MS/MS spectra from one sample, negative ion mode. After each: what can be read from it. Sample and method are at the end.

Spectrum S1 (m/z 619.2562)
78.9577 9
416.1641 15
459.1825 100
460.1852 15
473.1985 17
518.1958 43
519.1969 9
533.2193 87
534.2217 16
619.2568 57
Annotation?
Ranked ion formulas (unconfirmed): C36H35N4O6- 0.11. Mass differences fit C6H10O4 to 473.1985. Collision energy 27.5.

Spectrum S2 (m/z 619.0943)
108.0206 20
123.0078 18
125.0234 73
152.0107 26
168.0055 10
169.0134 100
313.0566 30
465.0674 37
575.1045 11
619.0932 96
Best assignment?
Mass differences fit CO2 to 575.1045. Small ions: 108.0206 C4H2N3O-. Collision energy 27.5.

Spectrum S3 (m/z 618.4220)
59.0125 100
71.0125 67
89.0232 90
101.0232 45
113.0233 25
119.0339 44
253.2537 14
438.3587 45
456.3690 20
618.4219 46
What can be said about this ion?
The ion is C32H60NO10-. Collision energy 27.5.

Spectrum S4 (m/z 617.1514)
125.0234 22
169.0136 24 C7H5O5-
271.0244 50
299.0197 33
300.0275 31 C15H8O7-•
300.9990 27
301.0349 22 C15H9O7-
316.0221 54 C15H8O8-•
317.0298 35 C15H9O8-
617.1512 100 precursor
What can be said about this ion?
Likely formula C29H30O15 ([M-H]-, ion C29H29O15-). Collision energy 27.5.

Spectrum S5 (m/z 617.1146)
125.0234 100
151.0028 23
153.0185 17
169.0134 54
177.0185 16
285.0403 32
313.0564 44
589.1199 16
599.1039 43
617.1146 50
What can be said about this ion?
Mass differences fit H2O to 599.1039, CO to 589.1199. Collision energy 27.5.

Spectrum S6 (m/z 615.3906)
155.1068 15
165.1277 9 C11H17O-
167.1070 34 C10H15O2-
171.1021 13 C9H15O3-
247.2065 9 C17H27O-
291.1968 82 C18H27O3-
292.2004 8
309.2072 100 C18H29O4-
310.2115 9
327.2179 34 C18H31O5-
Annotation?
Tentative composition C36H55O8-. Collision energy 27.5.

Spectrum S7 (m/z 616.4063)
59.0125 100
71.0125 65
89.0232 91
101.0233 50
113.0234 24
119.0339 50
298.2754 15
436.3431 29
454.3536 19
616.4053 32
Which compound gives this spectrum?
Mass differences fit C6H10O5 to 454.3536, C6H12O6 to 436.3431. Collision energy 27.5.

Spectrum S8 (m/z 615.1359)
270.9886 53
283.9962 5
285.0039 14
286.0122 7
298.9834 72
299.9893 9
301.0356 9 C15H9O7-
312.9990 22
314.0068 51
615.1360 100 precursor
Identity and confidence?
Tentative composition C29H27O15-. Collision energy 27.5.

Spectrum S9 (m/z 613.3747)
165.0913 26 C10H13O2-
167.1071 19 C10H15O2-
171.1018 19
245.1909 14 C17H25O-
289.1812 42 C18H25O3-
291.1967 81 C18H27O3-
307.1917 47 C18H27O4-
309.2072 100 C18H29O4-
325.2015 17 C18H29O5-
327.2177 30 C18H31O5-
What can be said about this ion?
Tentative composition C36H53O8-. Collision energy 27.5.

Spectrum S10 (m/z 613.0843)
88.9868 5
125.0234 6
169.0136 7 C7H5O5-
270.9884 39
298.9834 52
299.9880 5
314.0070 65
315.0112 8
329.0302 100 C16H9O8-
330.0334 10
Identity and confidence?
Likely formula C28H22O16 ([M-H]-, ion C28H21O16-). Collision energy 27.5.

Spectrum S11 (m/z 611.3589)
121.1012 30
153.0917 17 C9H13O2-
155.0707 11 C8H11O3-
165.0916 24 C10H13O2-
171.1017 18
191.1441 9 C13H19O-
245.1912 21 C17H25O-
289.1812 95 C18H25O3-
307.1917 100 C18H27O4-
325.2020 33 C18H29O5-
Annotation?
Tentative composition C36H51O8-. Collision energy 27.5.

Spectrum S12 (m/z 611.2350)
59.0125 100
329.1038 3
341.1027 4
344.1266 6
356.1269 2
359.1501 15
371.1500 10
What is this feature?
Tentative composition C29H39O14-. Collision energy 27.5.

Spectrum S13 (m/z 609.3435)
71.0598 11
125.0962 12
153.0912 9
165.0914 29 C10H13O2-
197.1180 13 C11H17O3-
209.1177 85 C12H17O3-
225.1135 11 C12H17O4-
305.1758 100 C18H25O4-
306.1794 13
323.1858 42 C18H27O5-
What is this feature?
Tentative composition C36H49O8-. Collision energy 27.5.

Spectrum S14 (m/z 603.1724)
59.0125 15
151.0028 15
169.0135 10 C7H5O5-
243.0296 24 C13H7O5-
255.0296 20
271.0248 100
300.0274 86 C15H8O7-•
301.0345 35
381.2282 35
603.1722 86 precursor
What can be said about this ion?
Likely formula C29H32O14 ([M-H]-, ion C29H31O14-). Collision energy 27.5.
Possible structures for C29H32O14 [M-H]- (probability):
  O=C(CC1(O)CCCCC1)OCC1OC(Oc2c(-c3ccc(O)c(O)c3)oc3cc(O)cc(O)c3c2=O)C(O)C(O)C1O (in silico), p=11%
  not listed, p=89%

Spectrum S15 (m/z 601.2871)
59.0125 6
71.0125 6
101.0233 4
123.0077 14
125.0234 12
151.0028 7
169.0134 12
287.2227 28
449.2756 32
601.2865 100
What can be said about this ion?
Ranked ion formulas (unconfirmed): C30H41N4O9- 0.10. Collision energy 27.5.

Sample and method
Source given for the study: Triadica sebifera
Mass spectrometer: Q Exactive
Data set: Reference metabolome of Triadica sebifera, several tissues, redundant spectra removed
